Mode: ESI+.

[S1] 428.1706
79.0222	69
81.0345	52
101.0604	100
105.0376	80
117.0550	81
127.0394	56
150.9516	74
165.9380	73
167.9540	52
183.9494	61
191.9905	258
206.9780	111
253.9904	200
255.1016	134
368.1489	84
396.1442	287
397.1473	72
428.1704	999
By mass alone: 127.0394 C6H7O3+, 117.0550 C5H9O3+, 101.0604 C5H9O2+, 81.0345 C5H5O+. Retention 119 s.

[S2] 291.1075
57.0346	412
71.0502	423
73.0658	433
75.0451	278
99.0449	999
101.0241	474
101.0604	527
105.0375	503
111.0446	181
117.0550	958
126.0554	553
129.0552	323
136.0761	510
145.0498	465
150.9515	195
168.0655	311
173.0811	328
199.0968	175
Tentative composition C12H19O8+. (p = 0.72). Retention 120 s.
Fragment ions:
199.0968: C10H15O4+ (loss of C2H4O4)
173.0811: C8H13O4+ (loss of C4H6O4)
145.0498: C6H9O4+ (loss of C6H10O4)
129.0552: C6H9O3+ (loss of C6H10O5)
117.0550: C5H9O3+ (loss of C7H10O5)
111.0446: C6H7O2+ (loss of C6H12O6)
101.0604: C5H9O2+ (loss of C7H10O6)
101.0241: C4H5O3+ (loss of C8H14O5)
99.0449: C5H7O2+ (loss of C7H12O6)
75.0451: C3H7O2+
73.0658: C4H9O+
71.0502: C4H7O+
57.0346: C3H5O+

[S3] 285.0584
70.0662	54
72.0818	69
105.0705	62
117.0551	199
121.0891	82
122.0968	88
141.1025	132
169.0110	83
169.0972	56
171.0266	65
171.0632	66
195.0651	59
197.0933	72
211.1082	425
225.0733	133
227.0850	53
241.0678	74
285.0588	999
By mass alone: 117.0551 C5H9O3+, 105.0705 C8H9+. Retention 120 s.

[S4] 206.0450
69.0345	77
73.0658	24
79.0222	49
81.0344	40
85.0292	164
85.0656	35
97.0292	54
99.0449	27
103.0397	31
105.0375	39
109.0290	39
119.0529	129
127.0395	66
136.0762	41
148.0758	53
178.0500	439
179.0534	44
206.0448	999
Tentative formulas, best first: C10H8NO4+ (54% of fragment height). Top candidate: [M+H]+ of C10H7NO4. Assuming C10H8NO4+: main product ions: 178.0500 C9H8NO3+, 109.0290 C6H5O2+, 97.0292 C5H5O2+, 85.0292 C4H5O2+, 81.0344 C5H5O+, 69.0345 C4H5O+. Losses from the precursor: CO to 178.0500. Retention 121 s.

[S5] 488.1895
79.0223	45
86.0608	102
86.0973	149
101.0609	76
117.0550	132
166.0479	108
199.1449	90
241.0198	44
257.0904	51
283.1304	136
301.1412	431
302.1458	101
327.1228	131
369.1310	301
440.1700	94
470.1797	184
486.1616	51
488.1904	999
Tentative formulas, best first: C23H31NNaO9+ (84% of fragment height). Top candidate: [M+Na]+ of C23H31NO9. Assuming C23H31NNaO9+: fragments: 470.1797 C23H29NNaO8+, 440.1700 C22H27NNaO7+, 369.1310 C19H22NaO6+, 301.1412 C16H22NaO4+, 283.1304 C16H20NaO3+, 166.0479 C6H9NNaO3+, 117.0550 C5H9O3+, 101.0609 C5H9O2+, 86.0973 C5H12N+, 86.0608 C4H8NO+. Losses from the precursor: H2O to 470.1797. Retention 121 s.

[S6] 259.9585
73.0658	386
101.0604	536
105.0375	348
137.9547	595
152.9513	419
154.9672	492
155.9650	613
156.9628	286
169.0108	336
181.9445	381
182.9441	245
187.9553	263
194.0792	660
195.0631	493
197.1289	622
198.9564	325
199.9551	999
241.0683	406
Unknown. Retention 121 s.

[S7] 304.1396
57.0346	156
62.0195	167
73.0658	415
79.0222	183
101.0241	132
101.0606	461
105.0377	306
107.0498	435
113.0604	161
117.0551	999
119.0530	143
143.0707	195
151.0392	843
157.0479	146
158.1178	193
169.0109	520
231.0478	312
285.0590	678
Likely formula C13H18O7 ([M+NH4]+, ion C13H22NO7+). (p = 0.76). Retention 122 s.
Fragment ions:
158.1178: C8H16NO2+ (loss of C5H6O5)
151.0392: C8H7O3+ (loss of C5H15NO4)
143.0707: C7H11O3+ (loss of C6H11NO4)
117.0551: C5H9O3+ (loss of C8H13NO4)
113.0604: C6H9O2+ (loss of C7H13NO5)
107.0498: C7H7O+ (loss of C6H15NO6)
101.0606: C5H9O2+
101.0241: C4H5O3+
73.0658: C4H9O+
57.0346: C3H5O+

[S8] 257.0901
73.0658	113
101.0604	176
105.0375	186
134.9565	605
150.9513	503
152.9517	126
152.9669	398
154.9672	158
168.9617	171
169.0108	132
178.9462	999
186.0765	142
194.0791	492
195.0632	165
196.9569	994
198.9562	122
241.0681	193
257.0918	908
Composition C12H14N2NaO3+; not identified further. Another ion of the same compound would help confirm this. Much of the strong signal is not assigned to this ion. Retention 122 s.

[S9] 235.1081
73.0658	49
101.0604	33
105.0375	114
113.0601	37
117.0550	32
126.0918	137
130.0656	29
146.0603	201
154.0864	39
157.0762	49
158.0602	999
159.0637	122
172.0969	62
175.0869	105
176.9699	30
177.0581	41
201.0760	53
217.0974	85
[M+H]+ of C12H14N2O3; best candidate, uncertain: Bacilsubteramide A, CC(=O)NCCC1(O)C(=O)Nc2ccccc21. (p = 0.69). Retention 123 s.
Fragment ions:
217.0974: C12H13N2O2+ (loss of H2O)
175.0869: C10H11N2O+ (loss of C2H4O2)
158.0602: C10H8NO+ (loss of C2H7NO2)
157.0762: C10H9N2+ (loss of C2H6O3)
146.0603: C9H8NO+ (loss of C3H7NO2)
126.0918: C7H12NO+ (loss of C5H3NO2)
73.0658: C4H9O+ (loss of C8H6N2O2)
Candidates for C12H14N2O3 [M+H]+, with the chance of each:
Bacilsubteramide A, CC(=O)NCCC1(O)C(=O)Nc2ccccc21, p=0.69
not listed, p=0.31

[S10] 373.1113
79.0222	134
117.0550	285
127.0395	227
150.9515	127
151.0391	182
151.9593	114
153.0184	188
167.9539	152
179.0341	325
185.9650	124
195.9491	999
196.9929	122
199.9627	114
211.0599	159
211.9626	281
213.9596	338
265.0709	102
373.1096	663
Losses from the precursor: C6H10O5 to 211.0599. By mass alone: 127.0395 C6H7O3+, 117.0550 C5H9O3+. Retention 123 s.

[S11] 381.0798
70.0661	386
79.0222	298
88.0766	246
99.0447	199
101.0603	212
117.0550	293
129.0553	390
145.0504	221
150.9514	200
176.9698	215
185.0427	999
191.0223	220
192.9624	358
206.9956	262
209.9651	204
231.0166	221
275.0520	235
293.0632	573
By mass alone: 129.0553 C6H9O3+, 117.0550 C5H9O3+, 101.0603 C5H9O2+, 99.0447 C5H7O2+, 88.0766 C4H10NO+, 70.0661 C4H8N+. Possible markers: 70.0661 (proline immonium). Retention 124 s.

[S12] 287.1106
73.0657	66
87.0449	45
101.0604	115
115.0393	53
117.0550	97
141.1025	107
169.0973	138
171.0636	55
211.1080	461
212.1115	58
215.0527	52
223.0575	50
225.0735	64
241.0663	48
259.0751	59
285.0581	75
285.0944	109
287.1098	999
Tentative composition C11H20NaO7+. Another ion of the same compound would help confirm this. Retention 125 s.

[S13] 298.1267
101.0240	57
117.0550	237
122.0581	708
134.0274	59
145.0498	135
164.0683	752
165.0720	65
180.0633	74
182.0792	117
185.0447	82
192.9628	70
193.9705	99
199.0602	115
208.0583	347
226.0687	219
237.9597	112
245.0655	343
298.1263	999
By mass alone: 117.0550 C5H9O3+, 101.0240 C4H5O3+. Retention 125 s.

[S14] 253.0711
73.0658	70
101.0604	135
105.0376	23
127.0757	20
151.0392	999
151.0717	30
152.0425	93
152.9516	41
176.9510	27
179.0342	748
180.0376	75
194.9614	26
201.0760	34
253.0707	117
Tentative formulas, best first: C12H13O6+ (70% of fragment height). Top candidate: [M+H]+ of C12H12O6. Assuming C12H13O6+: assigned ions: 179.0342 C9H7O4+, 151.0392 C8H7O3+, 101.0604 C5H9O2+, 73.0658 C4H9O+. Retention 125 s.

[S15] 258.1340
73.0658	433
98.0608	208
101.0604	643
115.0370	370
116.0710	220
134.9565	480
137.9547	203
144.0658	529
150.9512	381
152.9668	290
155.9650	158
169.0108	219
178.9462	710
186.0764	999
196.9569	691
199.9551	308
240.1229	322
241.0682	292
Tentative composition C12H20NO5+. The call may need more than this one scan. Much of the strong signal is not assigned to this ion. Retention 125 s.

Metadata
Species: Fusarium fujikuroi
Acquired on: Q Exactive
This injection: material: culture extract; medium: low-nitrogen ICI medium (6 mM NH4NO3); treatment: conditioned medium of R. solanacearum ΔrmyA mutant (no ralsolamycin)
Title: Fusarium
Accession: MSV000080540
